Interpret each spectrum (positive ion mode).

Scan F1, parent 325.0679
325.0683:100[C13H18KO7+ precursor] 307.1169:32 289.1064:24 276.9949:17 271.0954:15 233.0804:21[C13H13O4+ (loss of H5KO3)] 207.0653:11[C11H11O4+] 205.0852:16[C12H13O3+] 203.0694:10[C12H11O3+] 191.0835:15[C10H16KO+] 179.0694:14[C10H11O3+] 165.0662:9 151.0388:69[C8H7O3+] 139.0391:11[C7H7O3+] 130.0499:13 127.0386:9[C6H7O3+] 114.0547:14 99.0441:10[C5H7O2+] 84.0442:10 81.0699:10[C6H9+] 81.0333:10[C5H5O+] 62.0602:34
Call: C13H18KO7+; most likely C13H18O7 as [M+K]+. No structure assigned. This ion alone may not settle the call. Eluted at 164 s.

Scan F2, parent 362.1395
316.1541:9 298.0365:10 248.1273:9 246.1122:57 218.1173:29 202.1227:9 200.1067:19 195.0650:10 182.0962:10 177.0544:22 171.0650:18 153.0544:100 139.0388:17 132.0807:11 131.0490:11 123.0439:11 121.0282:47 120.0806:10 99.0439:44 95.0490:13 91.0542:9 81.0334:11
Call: Probably not a sample metabolite as such: calcium adduct ion, CaC15H29NO4Cl+. Eluted at 165 s.

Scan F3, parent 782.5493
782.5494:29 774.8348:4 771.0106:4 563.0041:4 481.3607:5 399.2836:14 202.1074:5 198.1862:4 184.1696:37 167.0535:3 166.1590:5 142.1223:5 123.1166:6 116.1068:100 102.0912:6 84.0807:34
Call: Fragments with one fitting formula: 166.1590 C11H20N+, 142.1223 C8H16NO+, 123.1166 C9H15+, 116.1068 C6H14NO+, 102.0912 C5H12NO+, 84.0807 C5H10N+. Commonly read as 84.0807 (lysine or pipecolate immonium), though other structures fit. Formula: undetermined. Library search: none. Eluted at 166 s.

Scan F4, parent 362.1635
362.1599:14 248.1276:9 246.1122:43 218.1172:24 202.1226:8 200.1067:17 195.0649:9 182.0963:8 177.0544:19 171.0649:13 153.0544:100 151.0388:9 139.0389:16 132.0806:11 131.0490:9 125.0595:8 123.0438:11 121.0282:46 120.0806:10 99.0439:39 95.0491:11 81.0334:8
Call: Probably not a sample metabolite as such: calcium adduct ion, CaC16H26N4O3+. Eluted at 166 s.

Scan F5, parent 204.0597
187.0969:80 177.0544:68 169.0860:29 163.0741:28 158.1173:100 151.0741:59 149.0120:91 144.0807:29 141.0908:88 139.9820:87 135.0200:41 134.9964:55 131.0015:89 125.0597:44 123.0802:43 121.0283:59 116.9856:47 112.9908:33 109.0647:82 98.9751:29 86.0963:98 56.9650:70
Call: Fragments with one fitting formula: 144.0807 C10H10N+. Formula: undetermined. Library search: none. Eluted at 167 s.

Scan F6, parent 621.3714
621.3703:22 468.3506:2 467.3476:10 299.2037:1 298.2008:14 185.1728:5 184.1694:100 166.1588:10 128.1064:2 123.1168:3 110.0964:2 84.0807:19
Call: Fragments with one fitting formula: 166.1588 C11H20N+, 84.0807 C5H10N+. Commonly read as 84.0807 (lysine or pipecolate immonium), though other structures fit. Formula: undetermined. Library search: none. Eluted at 167 s.

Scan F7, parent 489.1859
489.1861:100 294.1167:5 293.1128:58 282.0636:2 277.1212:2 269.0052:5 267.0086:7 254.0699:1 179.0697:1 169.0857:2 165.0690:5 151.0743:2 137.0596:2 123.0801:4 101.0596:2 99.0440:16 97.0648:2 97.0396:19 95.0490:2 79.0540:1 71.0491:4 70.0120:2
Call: Fragments with one fitting formula: 123.0801 C8H11O+, 99.0440 C5H7O2+, 97.0396 C4H5N2O+, 71.0491 C4H7O+. Formula: undetermined. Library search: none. Eluted at 168 s.

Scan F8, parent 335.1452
335.1458:100[C16H24NaO6+ precursor] 294.0627:6 293.0579:8 289.0567:5 288.0526:10 271.0464:4 270.0426:9 257.0818:5 239.1247:13[C11H20NaO4+ (loss of C5H4O2)] 221.1142:13[C11H18NaO3+] 209.1141:7[C10H18NaO3+] 195.0990:8[C9H16NaO3+] 193.1195:19[C10H18NaO2+] 181.0844:5 179.0685:4[C8H12NaO3+] 139.0725:63[C6H12NaO2+] 127.0726:5[C5H12NaO2+] 109.0283:3[C6H5O2+] 99.0439:3[C5H7O2+] 97.0284:3[C5H5O2+] 95.0489:3[C6H7O+] 87.0440:3[C4H7O2+]
Call: Ion formula probably C16H24NaO6+. This spectrum alone may not be enough to confirm it. Eluted at 168 s.

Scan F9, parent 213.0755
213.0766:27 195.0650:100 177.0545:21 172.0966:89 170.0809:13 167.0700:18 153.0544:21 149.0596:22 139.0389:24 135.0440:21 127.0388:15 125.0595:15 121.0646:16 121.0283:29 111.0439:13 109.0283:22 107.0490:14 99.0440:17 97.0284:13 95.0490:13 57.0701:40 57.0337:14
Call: Losses from the precursor: H2O to 195.0650, 2 H2O to 177.0545, C2H4O2 to 153.0544, CH2O2 + H2O to 149.0596. Fragments with one fitting formula: 153.0544 C8H9O3+, 139.0389 C7H7O3+, 127.0388 C6H7O3+, 125.0595 C7H9O2+, 121.0646 C8H9O+, 111.0439 C6H7O2+, 109.0283 C6H5O2+, 107.0490 C7H7O+, 99.0440 C5H7O2+, 97.0284 C5H5O2+, 95.0490 C6H7O+, 57.0701 C4H9+, 57.0337 C3H5O+. Formula: undetermined. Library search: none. Eluted at 169 s.

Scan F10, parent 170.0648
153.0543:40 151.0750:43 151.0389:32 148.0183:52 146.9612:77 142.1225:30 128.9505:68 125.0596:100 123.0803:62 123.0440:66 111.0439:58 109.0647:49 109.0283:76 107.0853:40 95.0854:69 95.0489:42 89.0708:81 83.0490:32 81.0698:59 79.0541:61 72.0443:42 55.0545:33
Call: Fragments with one fitting formula: 123.0803 C8H11O+, 109.0647 C7H9O+, 107.0853 C8H11+, 95.0854 C7H11+, 95.0489 C6H7O+, 83.0490 C5H7O+, 81.0698 C6H9+, 79.0541 C6H7+, 72.0443 C3H6NO+, 55.0545 C4H7+. Formula: undetermined. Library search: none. Eluted at 171 s.

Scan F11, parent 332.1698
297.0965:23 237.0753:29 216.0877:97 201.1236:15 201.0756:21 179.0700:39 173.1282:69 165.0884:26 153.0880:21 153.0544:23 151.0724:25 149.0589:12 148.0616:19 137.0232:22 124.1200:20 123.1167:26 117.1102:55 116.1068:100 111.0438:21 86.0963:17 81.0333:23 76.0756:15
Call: Fragments with one fitting formula: 173.1282 C8H17N2O2+, 153.0544 C8H9O3+, 148.0616 C6H6N5+, 123.1167 C9H15+, 116.1068 C6H14NO+, 111.0438 C6H7O2+, 86.0963 C5H12N+, 81.0333 C5H5O+, 76.0756 C3H10NO+. Commonly read as 86.0963 (leucine or isoleucine immonium), though other structures fit. Formula: undetermined. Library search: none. Eluted at 172 s.

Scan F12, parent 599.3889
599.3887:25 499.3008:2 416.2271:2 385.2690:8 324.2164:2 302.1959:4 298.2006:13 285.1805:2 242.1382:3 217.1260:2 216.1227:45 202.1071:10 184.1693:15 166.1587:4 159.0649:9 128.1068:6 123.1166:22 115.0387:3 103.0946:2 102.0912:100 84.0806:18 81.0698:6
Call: Ranked ion formulas (unconfirmed): C31H55N2O9+ 0.63. Under C31H55N2O9+: main product ions: 385.2690 C20H37N2O5+, 302.1959 C15H28NO5+, 298.2006 C16H28NO4+, 216.1227 C10H18NO4+, 202.1071 C9H16NO4+, 184.1693 C11H22NO+, 166.1587 C11H20N+, 159.0649 C7H11O4+, 128.1068 C7H14NO+, 123.1166 C9H15+, 102.0912 C5H12NO+, 84.0806 C5H10N+, 81.0698 C6H9+. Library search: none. Eluted at 174 s.

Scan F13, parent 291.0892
273.1120:31 273.0779:30[C12H17O5S+ (loss of H2O)] 205.0494:25[C11H9O4+ (loss of CH10O2S)] 199.0959:50[C10H15O4+ (loss of C2H4O2S)] 195.0290:28[C9H7O5+ (loss of C3H12OS)] 193.0493:42[C10H9O4+ (loss of C2H10O2S)] 181.0856:87[C10H13O3+] 169.0495:25[C8H9O4+] 167.0336:42[C8H7O4+] 163.0750:39[C10H11O2+] 153.0908:32[C9H13O2+] 135.0802:41[C9H11O+] 123.0803:74[C8H11O+] 123.0438:64[C7H7O2+] 107.0490:25[C7H7O+] 99.0803:36[C6H11O+] 95.0854:100[C7H11+] 93.0698:24[C7H9+] 81.0698:77[C6H9+] 81.0335:40[C5H5O+] 79.0542:36[C6H7+] 57.0337:35[C3H5O+]
Call: C12H19O6S+; most likely C12H18O6S as [M+H]+. No structure assigned. Eluted at 174 s.

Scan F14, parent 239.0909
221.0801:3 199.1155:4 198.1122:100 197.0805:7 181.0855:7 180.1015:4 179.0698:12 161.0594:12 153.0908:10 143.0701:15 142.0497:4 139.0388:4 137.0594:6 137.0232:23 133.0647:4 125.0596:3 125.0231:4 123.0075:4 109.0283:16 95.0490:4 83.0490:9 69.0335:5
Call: C12H15O5+; most likely C12H14O5 as [M+H]+. No structure assigned. Some main peaks are unassigned, so the spectrum may be mixed. Eluted at 174 s.

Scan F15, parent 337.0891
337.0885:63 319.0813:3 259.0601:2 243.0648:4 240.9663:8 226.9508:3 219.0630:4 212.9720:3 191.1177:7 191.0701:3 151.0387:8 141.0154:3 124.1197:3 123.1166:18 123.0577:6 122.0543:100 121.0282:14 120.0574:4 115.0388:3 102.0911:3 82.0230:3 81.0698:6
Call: Ion formula probably C14H18NaO8+. This spectrum alone may not be enough to confirm it. Eluted at 176 s.

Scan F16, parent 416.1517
416.1520:100[C16H27NNaO10+ precursor] 356.1311:12[C14H23NNaO8+ (loss of C2H4O2)] 312.1687:2 272.0822:3 271.0786:51[C10H16NaO7+] 216.1226:9[C10H18NO4+] 211.0574:5[C8H12NaO5+] 202.1072:10[C9H16NO4+] 189.0757:3[C8H13O5+] 168.0629:20[C6H11NNaO3+] 156.1015:4[C8H14NO2+] 134.0965:3[C9H12N+] 129.0543:3[C6H9O3+] 128.1069:5[C7H14NO+] 123.1167:5[C9H15+] 119.0854:3[C9H11+] 111.0439:5[C6H7O2+] 100.0755:5[C5H10NO+] 95.0493:2[C6H7O+] 83.0491:3[C5H7O+] 69.0335:2[C4H5O+] 58.0653:6[C3H8N+]
Call: Ion formula probably C16H27NNaO10+. Eluted at 176 s.

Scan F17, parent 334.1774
334.1772:21[C16H29ClNO4+ precursor] 311.0680:2 293.0577:7 288.0523:5 270.0417:5 202.1350:1 151.0725:2 146.0729:3 133.0494:1 123.1166:17[C9H15+] 121.0602:3 120.0573:100[C5H11ClN+] 115.0388:3 81.0698:4[C6H9+] 80.0260:3
Call: C16H29ClNO4+; most likely C16H28ClNO4 as [M+H]+. No structure assigned. Eluted at 176 s.
Possible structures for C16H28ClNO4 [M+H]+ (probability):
  CC1(C)CC(OC(=O)CCCC(=O)O)CC(C)(C)N1CCCl (in silico): 0.14
  not listed: 0.86

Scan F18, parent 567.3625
567.3626:79[C30H51N2O8+ precursor] 511.3012:1 486.2875:4 485.2847:39[C24H41N2O8+ (loss of C6H10)] 445.2550:1 385.2695:2 367.2602:3 327.2271:4 325.2208:1 324.2160:11[C18H30NO4+] 284.1850:7[C15H26NO4+] 228.1224:7[C11H18NO4+] 203.1107:4 202.1071:100[C9H16NO4+] 166.1588:6[C11H20N+] 162.0755:2 145.0492:8[C6H9O4+] 123.1166:19[C9H15+] 102.0912:3 84.0807:16[C5H10N+] 81.0698:5[C6H9+]
Call: C30H51N2O8+; most likely C30H50N2O8 as [M+H]+. No structure assigned. Eluted at 177 s.

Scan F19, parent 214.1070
214.1069:28[C10H16NO4+ precursor] 196.0957:14 195.0914:31 195.0657:5 173.1001:4 172.0966:100[C8H14NO3+ (loss of C2H2O)] 153.0546:4[C8H9O3+ (loss of C2H7NO)] 151.0736:5 149.9403:4 139.0730:4 139.0387:4 121.0282:4 119.0490:4 107.0490:4 95.0854:5[C7H11+] 95.0491:5[C6H7O+] 86.0963:10[C5H12N+] 85.0647:8[C5H9O+] 81.0698:4[C6H9+] 81.0334:4 57.0701:11[C4H9+] 57.0337:4
Call: C10H16NO4+; most likely C10H15NO4 as [M+H]+. No structure assigned. This scan alone may not settle the call. Eluted at 177 s.

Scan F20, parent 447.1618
447.1628:75[C21H28NaO9+ precursor] 415.1355:7[C20H24NaO8+ (loss of CH4O)] 265.1045:2 250.0822:1 235.0573:3 233.0780:1 221.0752:10 220.0703:100[C10H13NaO4+•] 219.0619:1 206.0507:3 205.0796:1 205.0469:45[C9H10NaO4+] 203.0677:3 191.0676:1 191.0310:2 177.0521:3 175.0367:1 174.0249:1 173.0208:23[C8H6NaO3+] 161.0207:6[C7H6NaO3+] 136.0617:6 121.0282:2
Call: Tentatively COc1cc(C(O)C(CO)Oc2c(OC)cc(C(C)O)cc2OC)cc(OC)c1O or a related isomer (C21H28O9, [M+Na]+). Eluted at 177 s.
Possible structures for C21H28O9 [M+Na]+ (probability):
  COc1cc(C(O)C(CO)Oc2c(OC)cc(C(C)O)cc2OC)cc(OC)c1O: 0.35
  not listed: 0.65

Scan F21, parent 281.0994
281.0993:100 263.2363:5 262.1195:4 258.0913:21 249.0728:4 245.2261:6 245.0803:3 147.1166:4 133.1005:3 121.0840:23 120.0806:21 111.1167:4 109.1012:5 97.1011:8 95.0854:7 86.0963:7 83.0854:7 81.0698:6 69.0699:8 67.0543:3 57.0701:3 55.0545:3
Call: Losses from the precursor: CH4O to 249.0728. Fragments with one fitting formula: 133.1005 C10H13+, 120.0806 C8H10N+, 111.1167 C8H15+, 109.1012 C8H13+, 97.1011 C7H13+, 95.0854 C7H11+, 86.0963 C5H12N+, 83.0854 C6H11+, 81.0698 C6H9+, 69.0699 C5H9+, 67.0543 C5H7+, 57.0701 C4H9+, 55.0545 C4H7+. Commonly read as 120.0806 (phenylalanine immonium), 86.0963 (leucine or isoleucine immonium), though other structures fit. Formula: undetermined. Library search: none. Eluted at 179 s.

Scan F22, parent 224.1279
224.1275:91[C12H18NO3+ precursor] 206.0791:16 202.1071:16 184.0959:20[C9H14NO3+ (loss of C3H4)] 183.1011:38[C10H15O3+ (loss of C2H3N)] 183.0652:19 182.1171:26[C10H16NO2+ (loss of C2H2O)] 181.0855:32[C10H13O3+ (loss of C2H5N)] 179.0700:74[C10H11O3+ (loss of C2H7N)] 165.0904:26[C10H13O2+ (loss of C2H5NO)] 164.1063:15[C10H14NO+ (loss of C2H4O2)] 163.0726:16 159.9689:33 152.0703:100[C8H10NO2+ (loss of C4H8O)] 143.0941:15 141.9584:21 137.0596:20[C8H9O2+ (loss of C4H9NO)] 123.0802:18[C8H11O+] 119.0854:23[C9H11+] 113.9635:25 93.0697:15[C7H9+] 81.0698:24[C6H9+]
Call: Ion formula probably C12H18NO3+. Eluted at 179 s.

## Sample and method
Organism or sample type: Alternaria
Mass spectrometer: Q Exactive
This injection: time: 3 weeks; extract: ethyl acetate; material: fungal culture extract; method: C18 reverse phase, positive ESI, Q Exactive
Title: Chemical and Genetic Fungal Diversity
